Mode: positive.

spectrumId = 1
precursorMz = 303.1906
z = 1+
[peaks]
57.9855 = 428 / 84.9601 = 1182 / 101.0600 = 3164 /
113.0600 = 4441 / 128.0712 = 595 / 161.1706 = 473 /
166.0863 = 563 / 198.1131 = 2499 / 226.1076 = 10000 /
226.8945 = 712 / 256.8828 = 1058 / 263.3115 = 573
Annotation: Tentative formulas, best first: C14H27N2O5+ (67% of fragment height). Top candidate: [M+H]+ of C14H26N2O5. Under C14H27N2O5+: main product ions: 226.1076 C11H16NO4+, 198.1131 C10H16NO3+, 166.0863 C9H12NO2+, 128.0712 C6H10NO2+, 113.0600 C6H9O2+, 101.0600 C5H9O2+. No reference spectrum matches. RT = 1.7 min

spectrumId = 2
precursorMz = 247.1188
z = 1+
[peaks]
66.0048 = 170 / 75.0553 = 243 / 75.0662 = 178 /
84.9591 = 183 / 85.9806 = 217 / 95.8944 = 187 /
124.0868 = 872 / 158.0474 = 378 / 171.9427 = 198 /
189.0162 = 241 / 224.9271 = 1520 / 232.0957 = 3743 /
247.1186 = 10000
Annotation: Best ion formula, uncertain: C12H15N4O2+. Confidence 0.61. RT = 2.1 min.
Peaks:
- 75.0553 = C2H7N2O+
- 124.0868 = C6H10N3+
- 158.0474 = C9H6N2O+•
- 232.0957 = C11H12N4O2+•
- 247.1186 = C12H15N4O2+ (precursor)

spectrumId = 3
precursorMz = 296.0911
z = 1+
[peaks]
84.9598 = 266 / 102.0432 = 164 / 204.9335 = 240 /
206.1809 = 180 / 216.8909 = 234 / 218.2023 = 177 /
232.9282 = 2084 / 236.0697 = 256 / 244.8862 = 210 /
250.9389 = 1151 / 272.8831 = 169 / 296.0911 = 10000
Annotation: Reads as inorganic or metal-containing ion. Confidence 0.80. RT = 1.9 min

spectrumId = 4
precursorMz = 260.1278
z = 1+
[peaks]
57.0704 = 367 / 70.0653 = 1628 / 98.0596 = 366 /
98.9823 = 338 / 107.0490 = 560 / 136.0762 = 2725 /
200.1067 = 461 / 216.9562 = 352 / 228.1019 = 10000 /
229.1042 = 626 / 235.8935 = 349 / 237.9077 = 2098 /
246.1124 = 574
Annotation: Likely formula C15H17NO3 ([M+H]+, ion C15H18NO3+). Confidence 0.87. RT = 2.5 min.
Peaks:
- 70.0653 = C4H8N+
- 107.0490 = C7H7O+
- 136.0762 = C8H10NO+
- 200.1067 = C13H14NO+ (loss of C2H4O2)
- 228.1019 = C14H14NO2+ (loss of CH4O)
- 246.1124 = C14H16NO3+ (loss of CH2)

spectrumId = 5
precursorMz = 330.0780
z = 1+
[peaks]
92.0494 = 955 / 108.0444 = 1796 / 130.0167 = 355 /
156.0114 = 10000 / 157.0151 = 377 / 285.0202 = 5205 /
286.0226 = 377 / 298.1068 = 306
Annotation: Losses from the precursor: C2H7N to 285.0202. Tentative formulas, best first: C17H16NO4S+ (87% of fragment height). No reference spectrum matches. RT = 2.9 min

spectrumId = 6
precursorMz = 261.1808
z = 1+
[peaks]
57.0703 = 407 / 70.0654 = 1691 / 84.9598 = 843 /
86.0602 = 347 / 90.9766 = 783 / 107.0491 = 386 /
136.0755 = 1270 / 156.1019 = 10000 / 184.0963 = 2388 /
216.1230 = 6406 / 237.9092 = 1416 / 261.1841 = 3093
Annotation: Best ion formula, uncertain: C12H25N2O4+. Confidence 0.64. RT = 2.1 min.
Peaks:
- 57.0703 = C4H9+
- 70.0654 = C4H8N+
- 136.0755 = C8H10NO+
- 156.1019 = C8H14NO2+
- 184.0963 = C9H14NO3+ (loss of C3H11NO)
- 216.1230 = C10H18NO4+ (loss of C2H7N)

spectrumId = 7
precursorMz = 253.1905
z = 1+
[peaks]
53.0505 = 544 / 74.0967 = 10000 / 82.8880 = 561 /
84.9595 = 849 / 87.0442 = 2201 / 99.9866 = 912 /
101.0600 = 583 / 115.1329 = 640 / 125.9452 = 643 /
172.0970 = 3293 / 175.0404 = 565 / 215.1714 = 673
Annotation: Best ion formula, uncertain: C14H25N2O2+. Confidence 0.63. RT = 2.8 min.
Peaks:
- 74.0967 = C4H12N+
- 87.0442 = C4H7O2+
- 101.0600 = C5H9O2+

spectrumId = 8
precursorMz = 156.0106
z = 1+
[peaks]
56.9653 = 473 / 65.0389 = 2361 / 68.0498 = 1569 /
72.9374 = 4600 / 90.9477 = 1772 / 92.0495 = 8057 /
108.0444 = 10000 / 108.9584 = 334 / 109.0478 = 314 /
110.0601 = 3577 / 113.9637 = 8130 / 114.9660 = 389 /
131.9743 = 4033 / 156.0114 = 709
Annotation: Likely formula C6H5NO2S ([M+H]+, ion C6H6NO2S+). Confidence 0.85. RT = 2.5 min.
Peaks:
- 65.0389 = C5H5+ (loss of CHNO2S)
- 68.0498 = C4H6N+ (loss of C2O2S)
- 92.0495 = C6H6N+ (loss of O2S)
- 108.0444 = C6H6NO+ (loss of OS)
- 113.9637 = C3NO2S+ (loss of C3H6)
- 156.0114 = C6H6NO2S+ (precursor)

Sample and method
Mass spectrometer: Q Exactive
Preparation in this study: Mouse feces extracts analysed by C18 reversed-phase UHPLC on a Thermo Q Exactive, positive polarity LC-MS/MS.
Run type: standard
Project: SEED - Fpr1
